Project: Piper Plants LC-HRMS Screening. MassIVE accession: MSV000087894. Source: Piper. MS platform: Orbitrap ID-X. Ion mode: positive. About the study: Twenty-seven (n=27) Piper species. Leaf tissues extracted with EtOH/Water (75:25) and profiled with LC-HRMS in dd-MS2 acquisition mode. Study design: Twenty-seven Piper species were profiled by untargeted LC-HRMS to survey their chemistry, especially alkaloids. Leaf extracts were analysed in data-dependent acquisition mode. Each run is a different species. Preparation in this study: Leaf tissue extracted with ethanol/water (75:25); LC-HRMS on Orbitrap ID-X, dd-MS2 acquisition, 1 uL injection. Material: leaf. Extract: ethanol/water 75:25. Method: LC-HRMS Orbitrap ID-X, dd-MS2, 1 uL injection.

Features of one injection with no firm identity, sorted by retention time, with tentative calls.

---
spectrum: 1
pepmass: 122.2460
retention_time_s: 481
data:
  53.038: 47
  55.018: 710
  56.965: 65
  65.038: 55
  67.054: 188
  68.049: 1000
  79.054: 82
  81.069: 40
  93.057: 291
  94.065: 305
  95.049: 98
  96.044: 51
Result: No confident formula. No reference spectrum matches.

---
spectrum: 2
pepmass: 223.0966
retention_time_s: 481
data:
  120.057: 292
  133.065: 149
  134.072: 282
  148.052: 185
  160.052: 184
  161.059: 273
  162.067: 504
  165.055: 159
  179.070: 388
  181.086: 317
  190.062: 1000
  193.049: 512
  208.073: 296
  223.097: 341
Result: Tentatively 5,6,7-Trimethoxy-1-indanone, COc1cc2c(c(OC)c1OC)C(=O)CC2 or a related isomer (C12H14O4, [M+H]+). Class: Indanes. Estimated probability 0.51.
Possible structures for C12H14O4 [M+H]+ (probability): 5,6,7-Trimethoxy-1-indanone, COc1cc2c(c(OC)c1OC)C(=O)CC2 (48%); 4,5,6-trimethoxy-2,3-dihydro-1H-inden-1-one, COc1cc2c(c(OC)c1OC)CCC2=O (6%); not listed (46%)
Peaks: 223.097 C12H15O4+ precursor; 208.073 C11H12O4+•; 193.049 C10H9O4+ (loss of C2H6); 190.062 C11H10O3+•; 181.086 C10H13O3+ (loss of C2H2O); 179.070 C10H11O3+ (loss of C2H4O); 165.055 C9H9O3+ (loss of C3H6O); 162.067 C10H10O2+•; 161.059 C10H9O2+ (loss of C2H6O2); 160.052 C10H8O2+•; 148.052 C9H8O2+•; 134.072 C9H10O+•; 133.065 C9H9O+ (loss of C3H6O3); 120.057 C8H8O+•

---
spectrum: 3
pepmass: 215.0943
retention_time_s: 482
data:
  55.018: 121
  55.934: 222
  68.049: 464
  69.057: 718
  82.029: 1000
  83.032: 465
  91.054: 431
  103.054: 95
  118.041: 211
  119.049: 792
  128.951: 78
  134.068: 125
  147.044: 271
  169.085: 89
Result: Low-mass fragments fit 91.054 C7H7+, 82.029 C4H4NO+, 68.049 C4H6N+, 55.018 C3H3O+. Candidate ion formulas, none certain: C10H16ClN2O+ 0.13. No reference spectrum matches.

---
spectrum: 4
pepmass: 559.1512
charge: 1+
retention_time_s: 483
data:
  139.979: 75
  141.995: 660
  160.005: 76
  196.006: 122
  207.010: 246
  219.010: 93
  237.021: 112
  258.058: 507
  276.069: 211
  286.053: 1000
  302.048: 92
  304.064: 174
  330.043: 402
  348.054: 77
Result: Candidate ion formulas, none certain: C28H28N2NaO7S+ 0.15. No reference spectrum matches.

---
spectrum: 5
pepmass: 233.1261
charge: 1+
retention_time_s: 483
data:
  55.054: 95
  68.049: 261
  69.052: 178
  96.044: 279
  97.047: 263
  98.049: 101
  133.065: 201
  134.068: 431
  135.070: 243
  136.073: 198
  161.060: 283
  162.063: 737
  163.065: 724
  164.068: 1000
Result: Low-mass fragments fit 96.044 C5H6NO+, 68.049 C4H6N+, 55.054 C4H7+. No confident formula. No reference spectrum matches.

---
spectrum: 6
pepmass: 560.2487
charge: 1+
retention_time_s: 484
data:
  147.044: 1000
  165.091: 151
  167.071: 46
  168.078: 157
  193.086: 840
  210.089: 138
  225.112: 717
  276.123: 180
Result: Candidate ion formulas, none certain: C29H38NO10+ 0.87. If C29H38NO10+: fragment formulas: 276.123 C15H18NO4+, 225.112 C12H17O4+, 193.086 C11H13O3+, 165.091 C10H13O2+, 147.044 C9H7O2+. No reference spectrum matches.

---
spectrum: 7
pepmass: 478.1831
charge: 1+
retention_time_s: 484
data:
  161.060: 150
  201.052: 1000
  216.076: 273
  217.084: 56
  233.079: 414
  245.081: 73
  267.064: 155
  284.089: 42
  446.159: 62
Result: Ion C25H29NNaO7+, likely [M+Na]+ of C25H29NO7; structure open. Another ion of the same compound would help confirm this. Estimated probability 0.73.
Peaks: 284.089 C14H15NNaO4+; 201.052 C10H10NaO3+; 161.060 C10H9O2+

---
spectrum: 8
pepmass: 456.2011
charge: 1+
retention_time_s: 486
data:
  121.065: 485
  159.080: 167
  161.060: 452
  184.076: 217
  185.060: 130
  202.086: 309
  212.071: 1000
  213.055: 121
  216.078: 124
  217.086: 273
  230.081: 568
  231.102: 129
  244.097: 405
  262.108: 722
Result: Ion C25H30NO7+, likely [M+H]+ of C25H29NO7; structure open. Estimated probability 0.79.
Possible structures (probability): COC(OC1COC(c2ccccc2)OC1C)C(CO)Nc1ccc2c(C)cc(=O)oc2c1 as [M+H]+ (39%); C=CCOC(=O)C1=CC(c2ccc(C(=O)OC)cc2)CC(OCc2ccc(CO)cc2)O1 as [M+NH4]+ (4%); not listed (57%)
Peaks: 262.108 C14H16NO4+; 244.097 C14H14NO3+; 231.102 C14H15O3+; 230.081 C13H12NO3+; 217.086 C13H13O3+; 216.078 C13H12O3+•; 213.055 C13H9O3+; 212.071 C13H10NO2+; 202.086 C12H12NO2+; 185.060 C12H9O2+; 184.076 C12H10NO+; 161.060 C10H9O2+; 159.080 C11H11O+; 121.065 C8H9O+

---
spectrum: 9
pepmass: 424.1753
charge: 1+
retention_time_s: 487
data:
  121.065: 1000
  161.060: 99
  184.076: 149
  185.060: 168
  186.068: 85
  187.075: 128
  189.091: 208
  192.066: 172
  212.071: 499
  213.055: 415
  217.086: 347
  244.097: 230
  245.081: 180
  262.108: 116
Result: Tentative composition C24H26NO6+. Estimated probability 0.84.
Possible structures (probability): Palomid 529, COc1ccc(COc2cc3oc(=O)c4cc(C(C)O)ccc4c3cc2OC)cc1 as [M+NH4]+ (26%); COc1ccc(CNC(=O)CC(c2ccc(OC)cc2)c2oc(C)cc(=O)c2O)cc1 as [M+H]+ (5%); COC(=O)C1=CN(Cc2ccc(OC)cc2)C=C(C(=O)OC)C1c1ccc(OC)cc1 as [M+H]+ (3%); not listed (66%)
Peaks: 262.108 C14H16NO4+; 245.081 C14H13O4+; 217.086 C13H13O3+; 213.055 C13H9O3+; 212.071 C13H10NO2+; 192.066 C10H10NO3+; 189.091 C12H13O2+; 187.075 C12H11O2+; 185.060 C12H9O2+; 184.076 C12H10NO+; 161.060 C10H9O2+; 121.065 C8H9O+

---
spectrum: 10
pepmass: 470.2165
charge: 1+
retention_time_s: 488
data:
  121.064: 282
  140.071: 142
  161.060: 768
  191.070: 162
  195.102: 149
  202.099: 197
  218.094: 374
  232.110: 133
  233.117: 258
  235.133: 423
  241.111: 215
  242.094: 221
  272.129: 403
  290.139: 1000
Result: Tentative composition C26H32NO7+. Estimated probability 0.63.
Peaks: 272.129 C16H18NO3+; 242.094 C15H14O3+•; 235.133 C14H19O3+; 233.117 C14H17O3+; 218.094 C13H14O3+•; 202.099 C13H14O2+•; 195.102 C11H15O3+; 191.070 C11H11O3+; 161.060 C10H9O2+; 140.071 C7H10NO2+; 121.064 C8H9O+

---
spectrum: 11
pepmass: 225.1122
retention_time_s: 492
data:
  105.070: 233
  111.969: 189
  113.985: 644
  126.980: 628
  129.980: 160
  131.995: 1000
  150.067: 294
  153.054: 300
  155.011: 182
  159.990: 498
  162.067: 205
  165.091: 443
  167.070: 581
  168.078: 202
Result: Tentative composition C12H17O4+. Some main peaks are unassigned, so the spectrum may be mixed.

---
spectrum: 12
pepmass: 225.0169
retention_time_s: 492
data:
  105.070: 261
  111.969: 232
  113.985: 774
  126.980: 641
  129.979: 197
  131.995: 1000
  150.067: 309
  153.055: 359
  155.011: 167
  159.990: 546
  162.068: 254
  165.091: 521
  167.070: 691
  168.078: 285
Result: No confident formula. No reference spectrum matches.

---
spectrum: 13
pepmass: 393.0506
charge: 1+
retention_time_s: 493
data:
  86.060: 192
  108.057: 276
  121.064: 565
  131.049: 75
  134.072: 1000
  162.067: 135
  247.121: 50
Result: Low-mass fragments fit 121.064 C8H9O+, 86.060 C4H8NO+. No confident formula. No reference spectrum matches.

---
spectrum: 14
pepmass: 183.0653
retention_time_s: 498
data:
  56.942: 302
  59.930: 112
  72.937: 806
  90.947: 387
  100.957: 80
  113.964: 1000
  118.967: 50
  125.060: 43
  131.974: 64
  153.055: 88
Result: The ion is C9H11O4+. Some main peaks are unassigned, so the spectrum may be mixed.

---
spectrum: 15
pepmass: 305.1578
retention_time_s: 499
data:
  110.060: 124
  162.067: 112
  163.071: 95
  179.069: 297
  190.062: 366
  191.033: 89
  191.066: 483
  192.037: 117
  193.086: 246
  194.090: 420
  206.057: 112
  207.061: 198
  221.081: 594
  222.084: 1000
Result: The ion is C17H22NO4+. The selected precursor is its M+1 isotope peak.

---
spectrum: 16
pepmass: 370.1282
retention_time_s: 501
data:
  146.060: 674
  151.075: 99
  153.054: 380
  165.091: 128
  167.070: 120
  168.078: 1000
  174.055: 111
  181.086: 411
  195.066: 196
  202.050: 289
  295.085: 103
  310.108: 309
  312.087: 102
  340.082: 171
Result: Tentative composition C20H20NO6+. Estimated probability 0.80.
Peaks: 312.087 C17H14NO5+ (loss of C3H6O); 202.050 C11H8NO3+; 195.066 C10H11O4+; 181.086 C10H13O3+; 174.055 C10H8NO2+; 168.078 C9H12O3+•; 167.070 C9H11O3+; 165.091 C10H13O2+; 153.054 C8H9O3+; 151.075 C9H11O2+; 146.060 C9H8NO+

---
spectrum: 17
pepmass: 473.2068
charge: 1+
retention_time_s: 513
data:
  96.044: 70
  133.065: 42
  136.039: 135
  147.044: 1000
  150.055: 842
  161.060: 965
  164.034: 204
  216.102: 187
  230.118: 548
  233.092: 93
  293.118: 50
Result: Tentative composition C28H29N2O5+. Estimated probability 0.51.
Peaks: 233.092 C12H13N2O3+; 216.102 C13H14NO2+; 164.034 C8H6NO3+; 161.060 C10H9O2+; 150.055 C8H8NO2+; 147.044 C9H7O2+; 136.039 C7H6NO2+; 133.065 C9H9O+; 96.044 C5H6NO+

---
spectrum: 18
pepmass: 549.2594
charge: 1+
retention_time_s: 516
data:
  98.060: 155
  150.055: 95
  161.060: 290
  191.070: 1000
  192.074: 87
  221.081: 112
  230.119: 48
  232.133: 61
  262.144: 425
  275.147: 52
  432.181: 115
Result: Tentative composition C31H37N2O7+. Estimated probability 0.62.
Peaks: 432.181 C26H26NO5+; 262.144 C15H20NO3+; 232.133 C14H18NO2+; 221.081 C12H13O4+; 191.070 C11H11O3+; 161.060 C10H9O2+; 150.055 C8H8NO2+; 98.060 C5H8NO+

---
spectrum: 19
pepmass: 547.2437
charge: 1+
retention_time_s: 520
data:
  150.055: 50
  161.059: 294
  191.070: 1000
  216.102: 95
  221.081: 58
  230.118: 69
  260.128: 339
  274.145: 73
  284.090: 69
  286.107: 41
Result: Tentative composition C31H35N2O7+. Estimated probability 0.53.
Peaks: 286.107 C16H16NO4+; 284.090 C16H14NO4+; 260.128 C15H18NO3+; 230.118 C14H16NO2+; 221.081 C12H13O4+; 216.102 C13H14NO2+; 191.070 C11H11O3+; 161.059 C10H9O2+; 150.055 C8H8NO2+

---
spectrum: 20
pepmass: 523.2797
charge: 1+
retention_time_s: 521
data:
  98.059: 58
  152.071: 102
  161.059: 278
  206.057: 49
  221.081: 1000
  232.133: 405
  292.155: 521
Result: Low-mass fragments fit 152.071 C8H10NO2+, 98.059 C5H8NO+. No confident formula. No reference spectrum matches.

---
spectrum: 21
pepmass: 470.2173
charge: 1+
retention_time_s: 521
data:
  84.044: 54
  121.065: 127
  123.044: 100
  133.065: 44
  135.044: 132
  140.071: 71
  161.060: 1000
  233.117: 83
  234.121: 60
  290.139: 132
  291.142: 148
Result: Tentative composition C26H32NO7+. Estimated probability 0.57.
Peaks: 291.142 C13H23O7+; 290.139 C16H20NO4+; 233.117 C14H17O3+; 161.060 C10H9O2+; 140.071 C7H10NO2+; 135.044 C8H7O2+; 133.065 C9H9O+; 123.044 C7H7O2+; 121.065 C8H9O+; 84.044 C4H6NO+

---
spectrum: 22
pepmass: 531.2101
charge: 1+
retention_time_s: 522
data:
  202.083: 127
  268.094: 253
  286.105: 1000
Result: Candidate ion formulas, none certain: C28H32N2NaO7+ 0.23. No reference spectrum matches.

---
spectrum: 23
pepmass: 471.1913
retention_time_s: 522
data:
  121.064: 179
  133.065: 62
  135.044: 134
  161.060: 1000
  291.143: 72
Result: Tentative composition C28H27N2O5+. Estimated probability 0.84.
Peaks: 161.060 C10H9O2+; 135.044 C8H7O2+; 133.065 C9H9O+; 121.064 C8H9O+

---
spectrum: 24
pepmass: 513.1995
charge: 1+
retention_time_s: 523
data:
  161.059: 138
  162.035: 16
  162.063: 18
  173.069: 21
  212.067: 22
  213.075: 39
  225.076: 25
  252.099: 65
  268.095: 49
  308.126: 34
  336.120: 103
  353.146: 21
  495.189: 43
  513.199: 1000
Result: Tentative composition C28H30N2NaO6+. Another ion of the same compound would help confirm this. Estimated probability 0.77.
Peaks: 513.199 C28H30N2NaO6+ precursor; 495.189 C28H28N2NaO5+ (loss of H2O); 353.146 C18H22N2NaO4+; 336.120 C18H19NNaO4+; 308.126 C17H19NNaO3+; 252.099 C14H15NNaO2+; 225.076 C12H12NNaO2+•; 213.075 C10H13O5+; 212.067 C11H11NNaO2+; 173.069 C8H10N2NaO+; 161.059 C10H9O2+

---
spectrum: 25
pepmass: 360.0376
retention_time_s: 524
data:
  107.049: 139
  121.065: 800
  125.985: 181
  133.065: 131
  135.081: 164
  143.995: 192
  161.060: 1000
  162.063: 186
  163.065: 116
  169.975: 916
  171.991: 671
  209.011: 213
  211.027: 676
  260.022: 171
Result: Low-mass fragments fit 135.081 C9H11O+, 121.065 C8H9O+, 107.049 C7H7O+. Candidate ion formulas, none certain: C16H11ClN3O5+ 0.09. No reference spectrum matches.

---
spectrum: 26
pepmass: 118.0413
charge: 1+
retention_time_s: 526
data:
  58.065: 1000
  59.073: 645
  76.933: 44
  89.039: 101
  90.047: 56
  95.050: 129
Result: Low-mass fragments fit 95.050 C6H7O+, 89.039 C7H5+, 58.065 C3H8N+. No confident formula. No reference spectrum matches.

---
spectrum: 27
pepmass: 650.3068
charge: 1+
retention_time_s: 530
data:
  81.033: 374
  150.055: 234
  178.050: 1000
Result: Low-mass fragments fit 81.033 C5H5O+. Candidate ion formulas, none certain: C35H44N3O9+ 0.16. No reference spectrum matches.

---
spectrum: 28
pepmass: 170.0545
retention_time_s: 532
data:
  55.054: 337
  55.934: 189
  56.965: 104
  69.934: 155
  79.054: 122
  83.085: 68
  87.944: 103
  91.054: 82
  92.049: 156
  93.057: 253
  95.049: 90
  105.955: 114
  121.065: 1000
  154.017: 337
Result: Low-mass fragments fit 92.049 C6H6N+. No confident formula. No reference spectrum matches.

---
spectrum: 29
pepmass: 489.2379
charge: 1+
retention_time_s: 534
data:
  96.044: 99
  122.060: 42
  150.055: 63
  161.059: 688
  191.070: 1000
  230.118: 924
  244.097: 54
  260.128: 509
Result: Tentative composition C29H33N2O5+. Estimated probability 0.51.
Peaks: 260.128 C15H18NO3+; 244.097 C14H14NO3+; 230.118 C14H16NO2+; 191.070 C11H11O3+; 161.059 C10H9O2+; 150.055 C8H8NO2+; 122.060 C7H8NO+; 96.044 C5H6NO+
